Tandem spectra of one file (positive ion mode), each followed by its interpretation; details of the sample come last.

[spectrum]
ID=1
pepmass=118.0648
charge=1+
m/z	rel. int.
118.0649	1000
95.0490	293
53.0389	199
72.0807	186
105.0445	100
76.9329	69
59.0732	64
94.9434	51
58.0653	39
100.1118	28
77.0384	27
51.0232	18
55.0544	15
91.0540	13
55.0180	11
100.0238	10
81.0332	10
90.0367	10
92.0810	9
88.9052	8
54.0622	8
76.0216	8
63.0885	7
Ion formula C8H8N+; adduct and structure open. It comes off at 745 s.

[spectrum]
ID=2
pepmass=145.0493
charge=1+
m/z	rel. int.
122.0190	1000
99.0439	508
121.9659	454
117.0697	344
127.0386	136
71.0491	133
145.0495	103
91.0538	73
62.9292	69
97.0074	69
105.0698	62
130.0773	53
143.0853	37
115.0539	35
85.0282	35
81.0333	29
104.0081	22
Ion formula C6H9O4+; adduct and structure open. Much of the strong signal is not assigned to this ion. It comes off at 747 s.

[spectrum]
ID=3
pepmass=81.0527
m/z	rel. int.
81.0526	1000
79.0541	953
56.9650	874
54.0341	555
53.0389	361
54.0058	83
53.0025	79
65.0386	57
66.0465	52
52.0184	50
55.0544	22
Unknown. It comes off at 747 s.

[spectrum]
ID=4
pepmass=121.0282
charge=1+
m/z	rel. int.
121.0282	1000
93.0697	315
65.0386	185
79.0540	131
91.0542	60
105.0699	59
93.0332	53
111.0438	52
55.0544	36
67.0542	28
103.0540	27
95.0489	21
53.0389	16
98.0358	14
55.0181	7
Ion formula C7H5O2+; adduct and structure open. It comes off at 747 s.

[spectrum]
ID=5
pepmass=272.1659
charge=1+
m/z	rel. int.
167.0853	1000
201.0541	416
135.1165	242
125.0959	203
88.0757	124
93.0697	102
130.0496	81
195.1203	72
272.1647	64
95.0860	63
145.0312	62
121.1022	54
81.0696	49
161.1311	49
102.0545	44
Likely formula C17H21NO2 ([M+H]+, ion C17H22NO2+). (p = 0.74). It comes off at 749 s.
Peak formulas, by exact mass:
- 272.1647 = precursor
- 167.0853 = C13H11+ (C4H11NO2 lost)
- 135.1165 = C10H15+ (C7H7NO2 lost)
- 125.0959 = C8H13O+ (C9H9NO lost)
- 102.0545 = C4H8NO2+ (C13H14 lost)
- 95.0860 = C7H11+ (C10H11NO2 lost)
- 93.0697 = C7H9+ (C10H13NO2 lost)
- 88.0757 = C4H10NO+ (C13H12O lost)
- 81.0696 = C6H9+ (C11H13NO2 lost)
Ranked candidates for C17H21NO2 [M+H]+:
- Diphenhydramine-N-oxide, C[N+](C)([O-])CCOC(c1ccccc1)c1ccccc1 (0.31)
- other (0.69)

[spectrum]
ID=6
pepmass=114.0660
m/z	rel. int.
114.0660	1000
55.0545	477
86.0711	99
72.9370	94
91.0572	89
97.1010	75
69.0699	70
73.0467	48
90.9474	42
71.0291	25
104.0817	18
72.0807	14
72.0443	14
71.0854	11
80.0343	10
Best ion formula, uncertain: C4H8N3O+. It comes off at 749 s.

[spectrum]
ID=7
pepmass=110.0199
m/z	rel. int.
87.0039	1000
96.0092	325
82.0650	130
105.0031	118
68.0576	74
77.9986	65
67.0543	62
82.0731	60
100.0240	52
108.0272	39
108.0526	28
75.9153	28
Likely magnesium adduct ion: MgC2H4N3O+. (p = 0.92). It comes off at 752 s.

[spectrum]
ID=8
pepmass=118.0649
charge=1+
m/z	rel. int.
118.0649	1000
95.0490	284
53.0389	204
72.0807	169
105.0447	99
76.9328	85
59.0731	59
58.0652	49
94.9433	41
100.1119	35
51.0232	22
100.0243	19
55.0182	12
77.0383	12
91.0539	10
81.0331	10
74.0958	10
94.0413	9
Ion formula C8H8N+; adduct and structure open. It comes off at 752 s.

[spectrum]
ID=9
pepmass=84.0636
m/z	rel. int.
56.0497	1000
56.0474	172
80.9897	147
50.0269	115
Likely formula C4H6N2 ([M+H]+, ion C4H7N2+). What was isolated is the M+1 isotope of that ion. (p = 0.75). It comes off at 753 s.

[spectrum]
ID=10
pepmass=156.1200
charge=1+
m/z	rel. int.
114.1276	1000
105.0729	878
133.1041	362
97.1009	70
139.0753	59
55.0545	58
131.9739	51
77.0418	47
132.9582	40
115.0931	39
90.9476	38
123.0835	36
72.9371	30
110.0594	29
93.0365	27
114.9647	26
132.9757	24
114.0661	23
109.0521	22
Unassigned. It comes off at 753 s.

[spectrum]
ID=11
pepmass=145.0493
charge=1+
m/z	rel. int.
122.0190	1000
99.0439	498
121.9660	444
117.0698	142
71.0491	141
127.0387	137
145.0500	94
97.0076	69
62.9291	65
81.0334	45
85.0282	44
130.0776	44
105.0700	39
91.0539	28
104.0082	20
Ion formula C6H9O4+; adduct and structure open. Much of the strong signal is not assigned to this ion. It comes off at 754 s.

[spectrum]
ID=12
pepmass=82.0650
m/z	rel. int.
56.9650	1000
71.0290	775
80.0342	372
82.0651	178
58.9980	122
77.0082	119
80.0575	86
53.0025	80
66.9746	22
Ion formula C5H8N+; adduct and structure open. This ion alone may not settle the call. Much of the strong signal is not assigned to this ion. It comes off at 754 s.

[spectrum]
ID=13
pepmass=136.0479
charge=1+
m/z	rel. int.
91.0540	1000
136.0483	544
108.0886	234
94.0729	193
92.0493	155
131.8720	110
Unknown. It comes off at 754 s.

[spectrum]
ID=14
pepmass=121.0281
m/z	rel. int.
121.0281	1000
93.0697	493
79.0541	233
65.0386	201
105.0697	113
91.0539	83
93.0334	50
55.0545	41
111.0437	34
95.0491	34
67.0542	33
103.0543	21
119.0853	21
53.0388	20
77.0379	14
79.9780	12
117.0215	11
Ion formula C7H5O2+; adduct and structure open. It comes off at 755 s.

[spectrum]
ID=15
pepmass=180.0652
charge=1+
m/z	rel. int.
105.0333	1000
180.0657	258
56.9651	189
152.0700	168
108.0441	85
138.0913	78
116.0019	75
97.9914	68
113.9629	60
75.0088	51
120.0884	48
Tentatively Hippuric acid, O=C(O)CNC(=O)c1ccccc1 (C9H9NO3, [M+H]+). Likely class: Benzene and substituted derivatives. (p = 0.57). It comes off at 756 s.
Peak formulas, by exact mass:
- 180.0657 = precursor
- 152.0700 = C8H10NO2+ (CO lost)
- 108.0441 = C6H6NO+ (C3H4O2 lost)
- 105.0333 = C7H5O+ (C2H5NO2 lost)
Ranked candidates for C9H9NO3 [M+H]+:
- Hippuric acid, O=C(O)CNC(=O)c1ccccc1 (0.57)
- other (0.43)

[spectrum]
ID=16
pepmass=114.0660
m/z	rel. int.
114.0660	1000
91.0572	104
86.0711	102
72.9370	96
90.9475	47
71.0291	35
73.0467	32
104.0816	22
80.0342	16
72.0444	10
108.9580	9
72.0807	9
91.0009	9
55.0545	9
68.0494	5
Best ion formula, uncertain: C4H8N3O+. The call may need more than this one scan. It comes off at 756 s.

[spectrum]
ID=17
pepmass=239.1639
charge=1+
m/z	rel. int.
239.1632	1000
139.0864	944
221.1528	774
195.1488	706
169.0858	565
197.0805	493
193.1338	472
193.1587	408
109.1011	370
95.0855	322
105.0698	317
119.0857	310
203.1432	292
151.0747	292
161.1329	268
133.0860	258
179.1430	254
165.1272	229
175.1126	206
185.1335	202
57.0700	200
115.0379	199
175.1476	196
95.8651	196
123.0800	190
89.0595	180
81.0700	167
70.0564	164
Ion formula C14H23O3+; adduct and structure open. (p = 0.99). It comes off at 758 s.
Peak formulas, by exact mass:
- 239.1632 = precursor
- 221.1528 = C14H21O2+ (H2O lost)
- 203.1432 = C14H19O+ (2 H2O lost)
- 193.1587 = C13H21O+ (CH2O2 lost)
- 179.1430 = C12H19O+ (C2H4O2 lost)
- 175.1476 = C13H19+ (CH2O2 + H2O lost)
- 169.0858 = C9H13O3+ (C5H10 lost)
- 165.1272 = C11H17O+ (C3H6O2 lost)
- 161.1329 = C12H17+ (C2H6O3 lost)
- 151.0747 = C9H11O2+ (C5H12O lost)
- 123.0800 = C8H11O+ (C6H12O2 lost)
- 119.0857 = C9H11+ (C5H12O3 lost)
- 115.0379 = C5H7O3+ (C9H16 lost)
- 109.1011 = C8H13+ (C6H10O3 lost)
- 105.0698 = C8H9+ (C6H14O3 lost)
- 95.0855 = C7H11+ (C7H12O3 lost)
- 81.0700 = C6H9+ (C8H14O3 lost)
- 57.0700 = C4H9+ (C10H14O3 lost)
Ranked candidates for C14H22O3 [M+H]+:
- 3,4-Dimethyl-5-pentyl-2-furanpropanoic acid, CCCCCc1oc(CCC(=O)O)c(C)c1C (0.24)
- other (0.76)

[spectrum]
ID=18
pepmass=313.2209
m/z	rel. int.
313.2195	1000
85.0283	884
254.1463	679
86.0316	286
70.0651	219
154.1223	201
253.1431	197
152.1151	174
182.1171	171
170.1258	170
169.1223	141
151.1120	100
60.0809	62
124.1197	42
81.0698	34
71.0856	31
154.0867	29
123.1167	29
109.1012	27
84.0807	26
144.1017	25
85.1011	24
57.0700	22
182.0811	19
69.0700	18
Fragments with one fitting formula: 169.1223 C10H17O2+, 151.1120 C10H15O+, 85.0283 C4H5O2+, 70.0651 C4H8N+, 60.0809 C3H10N+. Commonly read as 85.0283 (the acylcarnitine marker), 70.0651 (proline immonium), though other structures fit. It comes off at 758 s.

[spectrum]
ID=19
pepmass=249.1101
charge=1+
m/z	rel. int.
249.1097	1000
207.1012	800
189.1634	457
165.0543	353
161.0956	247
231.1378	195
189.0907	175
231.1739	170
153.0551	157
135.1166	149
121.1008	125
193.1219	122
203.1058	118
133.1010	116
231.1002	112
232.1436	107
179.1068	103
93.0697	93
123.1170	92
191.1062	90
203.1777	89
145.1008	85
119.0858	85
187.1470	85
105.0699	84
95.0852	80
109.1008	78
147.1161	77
Neutral losses: H2O to 231.1002, CH2O2 to 203.1058. Fragments with one fitting formula: 147.1161 C11H15+, 145.1008 C11H13+, 135.1166 C10H15+, 133.1010 C10H13+, 123.1170 C9H15+, 121.1008 C9H13+, 119.0858 C9H11+, 109.1008 C8H13+, 105.0699 C8H9+, 95.0852 C7H11+, 93.0697 C7H9+. It comes off at 759 s.

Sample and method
Source: Homo sapiens
Preparation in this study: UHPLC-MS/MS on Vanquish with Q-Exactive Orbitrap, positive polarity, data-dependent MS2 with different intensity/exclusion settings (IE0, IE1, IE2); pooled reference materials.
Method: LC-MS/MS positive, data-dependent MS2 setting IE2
Treatment: nonsmokers
Material: urine
Study: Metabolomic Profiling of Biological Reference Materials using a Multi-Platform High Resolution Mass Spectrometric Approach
